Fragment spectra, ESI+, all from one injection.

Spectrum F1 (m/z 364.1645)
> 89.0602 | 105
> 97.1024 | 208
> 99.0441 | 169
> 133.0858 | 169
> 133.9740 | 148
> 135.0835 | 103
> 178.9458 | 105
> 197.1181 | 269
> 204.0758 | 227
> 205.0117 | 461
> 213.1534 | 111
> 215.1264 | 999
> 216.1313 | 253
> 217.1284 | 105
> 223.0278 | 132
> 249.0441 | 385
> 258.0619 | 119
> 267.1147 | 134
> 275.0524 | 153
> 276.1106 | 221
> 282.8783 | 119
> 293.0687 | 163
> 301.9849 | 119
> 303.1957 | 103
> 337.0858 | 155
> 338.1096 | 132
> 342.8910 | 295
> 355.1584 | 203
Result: No formula scored well. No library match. Eluted at 4.0 min.

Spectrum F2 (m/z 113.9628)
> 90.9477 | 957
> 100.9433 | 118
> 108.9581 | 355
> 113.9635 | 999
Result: Reads as inorganic or metal-containing ion. Eluted at 4.1 min.

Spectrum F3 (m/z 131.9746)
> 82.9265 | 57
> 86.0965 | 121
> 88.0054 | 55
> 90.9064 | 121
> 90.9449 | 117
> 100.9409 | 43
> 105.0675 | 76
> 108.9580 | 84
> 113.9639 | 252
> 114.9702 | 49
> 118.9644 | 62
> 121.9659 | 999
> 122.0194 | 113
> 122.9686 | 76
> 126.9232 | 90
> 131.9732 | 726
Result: Reads as iron adduct ion (FeC2H6NO2+). Eluted at 4.0 min.

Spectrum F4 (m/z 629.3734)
> 89.0621 | 63
> 133.0849 | 67 C6H13O3+
> 197.1183 | 65
> 215.1276 | 999 C11H19O4+
> 216.1323 | 137
> 217.1293 | 43
> 259.1536 | 163 C13H23O5+
> 303.1836 | 110
> 347.2008 | 65
> 611.3632 | 196 C29H55O13+ loss of H2O
> 612.3693 | 112
> 629.3741 | 179 precursor
Result: Likely formula C29H56O14 ([M+H]+, ion C29H57O14+). This scan alone may not settle the call. Eluted at 3.9 min.
Possible structures for C29H56O14 [M+H]+ (probability): C#CCOCCOCCOCCOCCOCCOCCOCCOCCOCCOCCOCCOCCOCCO: 0.27; something else: 0.73

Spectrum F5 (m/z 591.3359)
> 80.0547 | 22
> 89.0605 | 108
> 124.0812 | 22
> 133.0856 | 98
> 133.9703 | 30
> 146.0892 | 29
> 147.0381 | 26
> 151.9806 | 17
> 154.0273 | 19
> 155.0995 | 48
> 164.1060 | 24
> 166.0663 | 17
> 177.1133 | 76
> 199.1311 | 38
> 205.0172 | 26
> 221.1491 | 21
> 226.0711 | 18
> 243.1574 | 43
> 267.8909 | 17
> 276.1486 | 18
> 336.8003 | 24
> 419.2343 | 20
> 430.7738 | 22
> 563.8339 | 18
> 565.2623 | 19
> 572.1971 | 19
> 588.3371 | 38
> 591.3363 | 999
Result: Ion formula probably C29H51O12+. This scan alone may not settle the call. Eluted at 4.1 min.

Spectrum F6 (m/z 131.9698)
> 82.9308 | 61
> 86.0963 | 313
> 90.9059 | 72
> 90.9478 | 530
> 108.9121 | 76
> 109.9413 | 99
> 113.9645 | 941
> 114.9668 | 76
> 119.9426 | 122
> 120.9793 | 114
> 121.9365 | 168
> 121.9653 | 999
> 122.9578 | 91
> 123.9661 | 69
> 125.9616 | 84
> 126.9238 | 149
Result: Reads as inorganic or metal-containing ion. Eluted at 4.1 min.

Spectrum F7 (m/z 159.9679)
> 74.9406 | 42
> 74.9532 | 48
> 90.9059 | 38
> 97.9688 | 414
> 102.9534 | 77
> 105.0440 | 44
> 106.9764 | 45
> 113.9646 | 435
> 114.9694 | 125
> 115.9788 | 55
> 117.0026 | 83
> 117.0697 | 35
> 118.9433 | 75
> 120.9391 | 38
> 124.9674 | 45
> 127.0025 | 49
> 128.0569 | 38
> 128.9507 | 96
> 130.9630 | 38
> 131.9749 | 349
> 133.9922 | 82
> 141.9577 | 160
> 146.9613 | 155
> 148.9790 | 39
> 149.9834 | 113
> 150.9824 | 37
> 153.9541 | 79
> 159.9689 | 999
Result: Reads as inorganic or metal-containing ion. Eluted at 3.9 min.

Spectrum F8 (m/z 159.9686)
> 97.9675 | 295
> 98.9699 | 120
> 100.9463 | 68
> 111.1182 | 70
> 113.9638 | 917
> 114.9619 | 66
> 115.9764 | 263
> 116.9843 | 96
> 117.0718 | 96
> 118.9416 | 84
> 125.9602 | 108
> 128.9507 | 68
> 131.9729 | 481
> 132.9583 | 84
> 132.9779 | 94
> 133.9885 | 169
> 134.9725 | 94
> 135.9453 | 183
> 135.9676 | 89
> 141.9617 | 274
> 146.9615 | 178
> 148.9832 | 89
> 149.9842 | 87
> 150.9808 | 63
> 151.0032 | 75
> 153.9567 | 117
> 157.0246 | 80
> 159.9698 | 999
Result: Reads as inorganic or metal-containing ion. Eluted at 4.1 min.

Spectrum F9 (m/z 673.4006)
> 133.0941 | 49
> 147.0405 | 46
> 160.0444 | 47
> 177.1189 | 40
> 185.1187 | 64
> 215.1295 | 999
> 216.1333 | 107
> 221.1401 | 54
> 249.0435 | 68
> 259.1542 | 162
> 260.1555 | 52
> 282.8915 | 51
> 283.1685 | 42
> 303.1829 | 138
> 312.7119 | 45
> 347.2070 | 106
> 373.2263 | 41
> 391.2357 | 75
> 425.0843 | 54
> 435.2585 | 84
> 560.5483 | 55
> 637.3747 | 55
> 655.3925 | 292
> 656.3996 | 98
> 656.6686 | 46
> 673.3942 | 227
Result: Ion formula probably C31H61O15+. This scan alone may not settle the call. Eluted at 4.0 min.

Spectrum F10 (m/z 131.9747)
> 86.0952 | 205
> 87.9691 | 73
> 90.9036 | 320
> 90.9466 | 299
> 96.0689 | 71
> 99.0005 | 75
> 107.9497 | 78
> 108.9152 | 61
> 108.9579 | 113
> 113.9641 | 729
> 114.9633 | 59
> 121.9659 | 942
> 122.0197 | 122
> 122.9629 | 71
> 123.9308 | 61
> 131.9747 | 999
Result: Reads as inorganic or metal-containing ion. Eluted at 3.8 min.

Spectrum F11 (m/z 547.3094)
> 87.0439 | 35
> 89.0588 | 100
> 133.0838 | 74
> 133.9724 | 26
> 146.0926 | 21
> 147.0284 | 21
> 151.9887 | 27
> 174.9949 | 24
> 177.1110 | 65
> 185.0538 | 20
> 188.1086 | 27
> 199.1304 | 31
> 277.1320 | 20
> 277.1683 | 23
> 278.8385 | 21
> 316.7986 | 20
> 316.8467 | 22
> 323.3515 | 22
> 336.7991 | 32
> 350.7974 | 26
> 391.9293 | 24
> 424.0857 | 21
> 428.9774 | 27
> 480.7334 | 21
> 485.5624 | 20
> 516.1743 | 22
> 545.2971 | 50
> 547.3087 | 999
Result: Ion formula probably C27H47O11+. This scan alone may not settle the call. Eluted at 4.1 min.

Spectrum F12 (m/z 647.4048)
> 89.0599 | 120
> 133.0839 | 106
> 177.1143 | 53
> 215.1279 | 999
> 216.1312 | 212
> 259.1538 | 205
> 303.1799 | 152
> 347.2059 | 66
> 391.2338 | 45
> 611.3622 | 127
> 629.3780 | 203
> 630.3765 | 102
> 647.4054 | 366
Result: Losses from the precursor: NH3 to 630.3765. No formula scored well. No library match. Eluted at 3.9 min.

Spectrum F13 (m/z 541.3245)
> 89.0588 | 396 C4H9O2+
> 103.0390 | 53 C4H7O3+
> 124.0823 | 59
> 133.0860 | 515 C6H13O3+
> 147.0398 | 97
> 166.0921 | 113
> 177.1119 | 328 C8H17O4+
> 188.1025 | 106
> 195.0882 | 105
> 199.1245 | 67
> 204.0695 | 74
> 210.1125 | 77
> 215.1278 | 999 C11H19O4+
> 216.1284 | 75
> 221.1404 | 148
> 235.0893 | 70
> 259.1582 | 64
> 297.8108 | 64
> 299.1188 | 52
> 303.1823 | 101
> 336.8033 | 56
> 338.8546 | 68
> 347.2021 | 97
> 469.1765 | 53
> 493.1229 | 52
> 523.3126 | 234 C25H47O11+ loss of H2O
> 524.3087 | 77
> 541.3167 | 168 precursor
Result: Likely formula C25H48O12 ([M+H]+, ion C25H49O12+). This scan alone may not settle the call. Eluted at 3.9 min.
Possible structures for C25H48O12 [M+H]+ (probability): O=C(O)CCCCCCCC(=O)OCCOCCOCCOCCOCCOCCOCCOCCO (in silico): 0.15; something else: 0.85

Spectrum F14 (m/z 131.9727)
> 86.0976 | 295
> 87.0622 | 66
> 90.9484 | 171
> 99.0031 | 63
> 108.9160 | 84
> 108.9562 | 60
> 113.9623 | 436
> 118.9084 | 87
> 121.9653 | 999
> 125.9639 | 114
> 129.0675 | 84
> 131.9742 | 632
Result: Reads as inorganic or metal-containing ion. Eluted at 3.9 min.

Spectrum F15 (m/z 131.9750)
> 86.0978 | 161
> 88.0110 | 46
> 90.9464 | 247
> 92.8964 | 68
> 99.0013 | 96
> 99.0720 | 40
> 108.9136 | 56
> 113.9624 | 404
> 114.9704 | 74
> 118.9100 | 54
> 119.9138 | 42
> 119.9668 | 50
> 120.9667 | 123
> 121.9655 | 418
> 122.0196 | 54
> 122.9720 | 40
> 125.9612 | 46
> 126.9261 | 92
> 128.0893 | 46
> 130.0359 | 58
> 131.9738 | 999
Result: Reads as inorganic or metal-containing ion. Eluted at 4.0 min.

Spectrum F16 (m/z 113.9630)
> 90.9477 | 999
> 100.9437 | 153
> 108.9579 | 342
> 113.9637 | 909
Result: Reads as inorganic or metal-containing ion. Eluted at 4.0 min.

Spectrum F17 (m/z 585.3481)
> 87.0443 | 112 C4H7O2+
> 89.0603 | 471 C4H9O2+
> 133.0854 | 661 C6H13O3+
> 144.0768 | 141
> 147.0379 | 163
> 151.0580 | 70
> 160.0450 | 154
> 177.1113 | 214 C8H17O4+
> 182.0581 | 90
> 188.1043 | 119
> 215.1288 | 999
> 216.1266 | 95
> 221.1368 | 186 C10H21O5+
> 235.0925 | 73
> 239.1512 | 98
> 243.1515 | 198
> 254.1331 | 84
> 259.1501 | 162
> 303.1801 | 138 C15H27O6+
> 320.1884 | 70
> 347.2030 | 140
> 391.2396 | 77
> 479.2782 | 71
> 558.0222 | 111
> 567.3333 | 250 C27H51O12+ loss of H2O
> 568.3458 | 105
> 579.3217 | 68
> 585.3466 | 308 precursor
Result: Likely formula C27H52O13 ([M+H]+, ion C27H53O13+). Eluted at 3.9 min.
Possible structures for C27H52O13 [M+H]+ (probability): O=C(O)CCCCCCCC(=O)OCCOCCOCCOCCOCCOCCOCCOCCOCCO (in silico): 0.10; C#CCOCCOCCOCCOCCOCCOCCOCCOCCOCCOCCOCCOCCO: 0.06; something else: 0.84

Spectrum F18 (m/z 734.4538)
> 89.0613 | 99
> 90.0620 | 65
> 131.0741 | 42
> 133.0876 | 189
> 144.0785 | 86
> 197.1156 | 64 C11H17O3+
> 199.1290 | 50
> 215.1270 | 999 C11H19O4+
> 216.1340 | 98
> 259.1598 | 196
> 303.1799 | 189 C15H27O6+
> 329.1960 | 47 C17H29O6+
> 347.2028 | 59
> 348.2292 | 45
> 387.0620 | 40
> 391.2394 | 118 C30H31+
> 396.1984 | 47
> 483.1644 | 52
> 501.1559 | 42
> 538.7339 | 49
> 576.2702 | 48
> 586.9661 | 45
> 645.5195 | 47
> 649.5025 | 44
> 699.4203 | 86
> 717.4362 | 115
> 731.3422 | 47
> 734.4560 | 770 precursor
Result: Likely formula C33H64O16 ([M+NH4]+, ion C33H68NO16+). Eluted at 4.0 min.
Possible structures for C33H64O16 [M+NH4]+ (probability): O=C(O)CCCCCCCC(=O)OCCOCCOCCOCCOCCOCCOCCOCCOCCOCCOCCOCCO (in silico): 0.19; something else: 0.81

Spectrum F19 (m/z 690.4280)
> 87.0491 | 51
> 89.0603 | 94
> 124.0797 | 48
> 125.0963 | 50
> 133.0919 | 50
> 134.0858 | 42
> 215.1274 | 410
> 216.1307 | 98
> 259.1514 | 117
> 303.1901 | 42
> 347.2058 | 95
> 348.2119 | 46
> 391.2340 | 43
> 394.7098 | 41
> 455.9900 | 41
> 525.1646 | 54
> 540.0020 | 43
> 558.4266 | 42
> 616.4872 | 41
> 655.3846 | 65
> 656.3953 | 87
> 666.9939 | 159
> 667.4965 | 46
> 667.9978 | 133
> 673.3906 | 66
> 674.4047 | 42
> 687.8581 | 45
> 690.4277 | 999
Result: Ion formula C31H64NO15+; adduct and structure open. This scan alone may not settle the call. Eluted at 4.0 min.

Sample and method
Source: Homo sapiens
Acquired on: maXis
Study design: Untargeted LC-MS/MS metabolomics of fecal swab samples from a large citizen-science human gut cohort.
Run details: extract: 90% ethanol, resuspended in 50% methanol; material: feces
Data set: AmericanGut3K dataset
Tags: Fecal
